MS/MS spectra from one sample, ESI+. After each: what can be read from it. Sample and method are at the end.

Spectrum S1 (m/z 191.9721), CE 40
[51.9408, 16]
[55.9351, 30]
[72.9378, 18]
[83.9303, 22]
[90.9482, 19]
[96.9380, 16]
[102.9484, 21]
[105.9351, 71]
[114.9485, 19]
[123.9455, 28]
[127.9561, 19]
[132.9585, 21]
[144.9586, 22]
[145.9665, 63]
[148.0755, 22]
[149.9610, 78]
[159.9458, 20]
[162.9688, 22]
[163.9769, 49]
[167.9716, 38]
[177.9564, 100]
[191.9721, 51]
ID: Likely inorganic or metal-containing ion. The spectrum may be mixed. RT = 215 s

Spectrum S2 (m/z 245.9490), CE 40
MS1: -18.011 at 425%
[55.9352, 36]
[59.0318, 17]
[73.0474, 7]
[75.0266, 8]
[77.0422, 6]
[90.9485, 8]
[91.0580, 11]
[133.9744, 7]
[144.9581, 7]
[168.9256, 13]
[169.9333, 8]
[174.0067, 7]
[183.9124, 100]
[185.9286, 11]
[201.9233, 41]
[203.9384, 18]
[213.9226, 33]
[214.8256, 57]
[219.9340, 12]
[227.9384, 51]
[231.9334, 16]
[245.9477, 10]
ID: Likely inorganic or metal-containing ion. RT = 214 s

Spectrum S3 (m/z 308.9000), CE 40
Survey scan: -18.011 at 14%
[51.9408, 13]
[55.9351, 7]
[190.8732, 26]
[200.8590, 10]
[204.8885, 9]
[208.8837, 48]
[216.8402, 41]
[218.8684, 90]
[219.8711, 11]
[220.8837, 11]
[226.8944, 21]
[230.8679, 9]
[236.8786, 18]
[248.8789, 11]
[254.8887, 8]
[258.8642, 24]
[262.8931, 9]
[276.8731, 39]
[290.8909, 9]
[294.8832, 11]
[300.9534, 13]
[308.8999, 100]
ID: Likely inorganic or metal-containing ion. RT = 215 s

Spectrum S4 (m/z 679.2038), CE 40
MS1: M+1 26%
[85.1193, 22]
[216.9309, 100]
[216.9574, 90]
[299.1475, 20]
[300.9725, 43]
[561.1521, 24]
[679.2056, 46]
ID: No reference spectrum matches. Tentative formulas, best first: C30H42NaO12P2+ 0.11. RT = 214 s

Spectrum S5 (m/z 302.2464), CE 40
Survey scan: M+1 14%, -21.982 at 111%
[83.0857, 4] = C6H11+
[108.0804, 4] = C7H10N+
[164.1073, 14] = C10H14NO+
[199.8736, 4]
[220.1699, 12] = C14H22NO+ loss of C6H10
[302.2470, 100] = precursor
ID: Best ion formula, uncertain: C20H32NO+. This scan alone may not settle the call. RT = 215 s

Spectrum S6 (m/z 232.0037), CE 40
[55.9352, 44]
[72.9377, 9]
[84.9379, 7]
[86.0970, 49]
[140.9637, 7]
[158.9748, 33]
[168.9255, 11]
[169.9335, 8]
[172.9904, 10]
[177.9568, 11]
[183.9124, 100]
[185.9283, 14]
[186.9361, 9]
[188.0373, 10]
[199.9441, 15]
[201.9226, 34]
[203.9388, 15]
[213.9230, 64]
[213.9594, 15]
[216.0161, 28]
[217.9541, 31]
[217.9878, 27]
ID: Likely inorganic or metal-containing ion. The spectrum may be mixed. RT = 215 s

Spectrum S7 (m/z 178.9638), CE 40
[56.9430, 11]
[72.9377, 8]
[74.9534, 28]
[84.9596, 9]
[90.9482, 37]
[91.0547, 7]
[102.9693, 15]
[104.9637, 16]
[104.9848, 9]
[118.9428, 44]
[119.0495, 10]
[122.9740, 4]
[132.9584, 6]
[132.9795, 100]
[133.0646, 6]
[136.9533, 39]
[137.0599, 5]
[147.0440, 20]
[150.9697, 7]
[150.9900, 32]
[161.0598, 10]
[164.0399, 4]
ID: Likely inorganic or metal-containing ion. The spectrum may be mixed. RT = 214 s

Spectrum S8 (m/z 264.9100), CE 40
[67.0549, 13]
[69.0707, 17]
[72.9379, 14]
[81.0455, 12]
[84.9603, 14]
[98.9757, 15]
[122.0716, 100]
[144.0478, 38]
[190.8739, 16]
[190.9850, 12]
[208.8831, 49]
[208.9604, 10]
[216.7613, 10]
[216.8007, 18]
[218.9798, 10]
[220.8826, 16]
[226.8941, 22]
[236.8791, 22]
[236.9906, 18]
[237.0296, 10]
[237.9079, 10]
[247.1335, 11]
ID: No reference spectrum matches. Formula: undetermined. The spectrum may be mixed. RT = 216 s

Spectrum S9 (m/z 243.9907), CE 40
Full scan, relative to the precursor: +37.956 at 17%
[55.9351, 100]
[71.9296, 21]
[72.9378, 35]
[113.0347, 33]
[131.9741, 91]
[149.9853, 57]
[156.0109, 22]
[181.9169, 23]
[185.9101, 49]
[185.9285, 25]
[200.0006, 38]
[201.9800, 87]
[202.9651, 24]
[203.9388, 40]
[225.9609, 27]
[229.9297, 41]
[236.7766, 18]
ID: Likely inorganic or metal-containing ion. RT = 214 s

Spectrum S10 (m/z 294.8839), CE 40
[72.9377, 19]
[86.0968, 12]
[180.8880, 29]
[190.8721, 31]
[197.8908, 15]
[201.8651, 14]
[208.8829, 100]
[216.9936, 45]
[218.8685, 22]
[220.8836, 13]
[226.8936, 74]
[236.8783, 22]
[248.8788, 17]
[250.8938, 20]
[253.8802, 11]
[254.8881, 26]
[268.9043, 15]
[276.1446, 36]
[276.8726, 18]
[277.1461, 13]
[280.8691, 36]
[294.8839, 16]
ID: Likely inorganic or metal-containing ion. The spectrum may be mixed. RT = 216 s

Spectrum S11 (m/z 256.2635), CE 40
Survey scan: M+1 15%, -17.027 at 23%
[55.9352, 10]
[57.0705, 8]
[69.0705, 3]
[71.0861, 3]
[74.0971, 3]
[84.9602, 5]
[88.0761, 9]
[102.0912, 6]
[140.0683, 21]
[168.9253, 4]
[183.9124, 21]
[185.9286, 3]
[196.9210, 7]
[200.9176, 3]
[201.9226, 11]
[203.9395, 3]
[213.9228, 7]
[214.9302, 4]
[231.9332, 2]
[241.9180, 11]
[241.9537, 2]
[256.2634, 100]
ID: Ion C16H34NO+, likely [M+H]+ of C16H33NO; structure open. RT = 214 s

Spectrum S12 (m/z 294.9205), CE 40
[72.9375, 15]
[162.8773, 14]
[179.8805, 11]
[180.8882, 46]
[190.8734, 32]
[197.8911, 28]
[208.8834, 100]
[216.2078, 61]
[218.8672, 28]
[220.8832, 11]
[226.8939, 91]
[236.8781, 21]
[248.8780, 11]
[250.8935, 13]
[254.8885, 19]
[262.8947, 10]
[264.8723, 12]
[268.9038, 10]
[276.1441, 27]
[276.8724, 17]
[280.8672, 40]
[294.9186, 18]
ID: Likely inorganic or metal-containing ion. The spectrum may be mixed. RT = 216 s

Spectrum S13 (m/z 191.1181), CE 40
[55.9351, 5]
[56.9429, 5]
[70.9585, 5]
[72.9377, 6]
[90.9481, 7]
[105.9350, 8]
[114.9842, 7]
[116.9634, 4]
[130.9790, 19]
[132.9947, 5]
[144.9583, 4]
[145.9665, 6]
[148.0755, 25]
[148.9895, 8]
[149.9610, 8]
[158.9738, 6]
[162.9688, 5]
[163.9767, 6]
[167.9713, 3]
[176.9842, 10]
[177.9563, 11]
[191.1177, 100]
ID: Likely inorganic or metal-containing ion. The spectrum may be mixed. RT = 215 s

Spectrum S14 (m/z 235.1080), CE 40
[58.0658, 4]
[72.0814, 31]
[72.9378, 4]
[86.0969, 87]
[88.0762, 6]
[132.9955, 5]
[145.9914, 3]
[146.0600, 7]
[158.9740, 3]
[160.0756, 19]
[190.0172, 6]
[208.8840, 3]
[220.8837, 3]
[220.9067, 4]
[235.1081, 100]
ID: Ion C12H15N2O3+, likely [M+H]+ of C12H14N2O3; structure open. The spectrum may be mixed. RT = 216 s

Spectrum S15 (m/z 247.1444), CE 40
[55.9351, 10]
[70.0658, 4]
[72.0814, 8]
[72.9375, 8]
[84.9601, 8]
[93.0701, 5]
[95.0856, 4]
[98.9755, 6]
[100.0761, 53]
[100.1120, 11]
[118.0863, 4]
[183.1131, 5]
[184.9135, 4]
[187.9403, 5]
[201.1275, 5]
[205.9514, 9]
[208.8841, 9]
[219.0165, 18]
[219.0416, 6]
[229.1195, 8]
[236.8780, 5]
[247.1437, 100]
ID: Best ion formula, uncertain: C14H19N2O2+. The call may need more than this one scan. The spectrum may be mixed. RT = 215 s

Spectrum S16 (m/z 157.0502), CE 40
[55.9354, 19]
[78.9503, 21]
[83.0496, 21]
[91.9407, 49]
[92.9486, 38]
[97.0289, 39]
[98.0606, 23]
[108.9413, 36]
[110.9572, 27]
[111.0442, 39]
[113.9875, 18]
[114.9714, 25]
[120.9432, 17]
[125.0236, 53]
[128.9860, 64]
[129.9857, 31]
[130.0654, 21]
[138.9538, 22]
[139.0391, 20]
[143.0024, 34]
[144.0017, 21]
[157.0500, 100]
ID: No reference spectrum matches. Formula: undetermined. Losses from the precursor: CH4O to 125.0236, CH2O2 to 111.0442, C2H4O2 to 97.0289, C2H2O3 to 83.0496. By mass alone: 125.0236 C6H5O3+, 111.0442 C6H7O2+, 97.0289 C5H5O2+, 83.0496 C5H7O+. The spectrum may be mixed. RT = 214 s

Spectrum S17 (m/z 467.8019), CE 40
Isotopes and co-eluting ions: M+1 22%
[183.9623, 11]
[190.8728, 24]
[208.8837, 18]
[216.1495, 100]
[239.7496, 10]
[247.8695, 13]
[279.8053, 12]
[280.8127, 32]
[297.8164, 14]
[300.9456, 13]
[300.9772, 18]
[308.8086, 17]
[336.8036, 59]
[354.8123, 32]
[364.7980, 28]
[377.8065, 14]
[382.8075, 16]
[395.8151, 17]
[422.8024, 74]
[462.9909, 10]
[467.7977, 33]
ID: Likely inorganic or metal-containing ion. RT = 215 s

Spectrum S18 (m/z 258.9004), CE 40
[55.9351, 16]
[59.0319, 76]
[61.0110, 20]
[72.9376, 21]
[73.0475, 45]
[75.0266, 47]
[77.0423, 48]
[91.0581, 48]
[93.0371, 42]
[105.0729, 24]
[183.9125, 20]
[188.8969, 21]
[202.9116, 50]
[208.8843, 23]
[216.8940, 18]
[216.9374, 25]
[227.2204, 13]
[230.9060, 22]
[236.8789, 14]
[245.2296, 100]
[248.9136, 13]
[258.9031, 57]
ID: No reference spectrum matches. Formula: undetermined. The spectrum may be mixed. RT = 214 s

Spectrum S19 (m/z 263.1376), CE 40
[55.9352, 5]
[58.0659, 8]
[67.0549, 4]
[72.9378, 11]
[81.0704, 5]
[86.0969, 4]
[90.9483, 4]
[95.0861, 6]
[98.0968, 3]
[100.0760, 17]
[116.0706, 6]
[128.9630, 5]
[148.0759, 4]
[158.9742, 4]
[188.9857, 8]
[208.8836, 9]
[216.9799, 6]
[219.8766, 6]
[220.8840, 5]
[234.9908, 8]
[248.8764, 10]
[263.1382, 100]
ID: Best ion formula, uncertain: C14H19N2O3+. The call may need more than this one scan. The spectrum may be mixed. RT = 215 s

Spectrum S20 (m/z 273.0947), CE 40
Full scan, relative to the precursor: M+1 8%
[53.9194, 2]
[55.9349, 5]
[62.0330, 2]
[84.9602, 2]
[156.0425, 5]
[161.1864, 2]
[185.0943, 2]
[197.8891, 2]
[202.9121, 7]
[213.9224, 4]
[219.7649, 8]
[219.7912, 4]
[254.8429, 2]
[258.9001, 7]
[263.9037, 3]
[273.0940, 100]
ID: Likely inorganic or metal-containing ion. This scan alone may not settle the call. RT = 214 s

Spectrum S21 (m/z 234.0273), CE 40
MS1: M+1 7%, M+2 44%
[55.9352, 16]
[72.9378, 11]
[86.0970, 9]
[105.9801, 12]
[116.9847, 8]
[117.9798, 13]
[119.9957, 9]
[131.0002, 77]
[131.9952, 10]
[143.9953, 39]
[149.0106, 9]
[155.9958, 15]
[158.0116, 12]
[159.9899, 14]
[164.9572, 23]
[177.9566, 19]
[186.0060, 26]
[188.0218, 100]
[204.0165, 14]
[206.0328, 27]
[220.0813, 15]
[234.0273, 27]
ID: Likely nickel adduct ion: NiC7H14NO4+. RT = 216 s

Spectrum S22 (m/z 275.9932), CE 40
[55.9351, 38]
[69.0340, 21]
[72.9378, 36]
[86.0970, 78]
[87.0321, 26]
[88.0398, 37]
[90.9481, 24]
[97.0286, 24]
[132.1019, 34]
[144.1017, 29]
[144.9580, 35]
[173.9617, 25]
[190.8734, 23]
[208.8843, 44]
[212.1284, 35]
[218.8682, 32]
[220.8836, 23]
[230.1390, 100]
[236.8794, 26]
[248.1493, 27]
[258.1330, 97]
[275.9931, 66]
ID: Likely inorganic or metal-containing ion. This scan alone may not settle the call. The spectrum may be mixed. RT = 214 s

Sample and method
Source: Triticum aestivum
Acquired on: Thermo Q Exactive HF-X Orbitrap
Extract: 80% methanol
Material: grain
Method: positive polarity, C18
Strain: Zhengmai 7698
Sample metadata: chromatography: Reversed phase; Thermo Hypersil GOLD C18 (100 x 2.1mm, 1.9um); cultivar: ZM7698
Data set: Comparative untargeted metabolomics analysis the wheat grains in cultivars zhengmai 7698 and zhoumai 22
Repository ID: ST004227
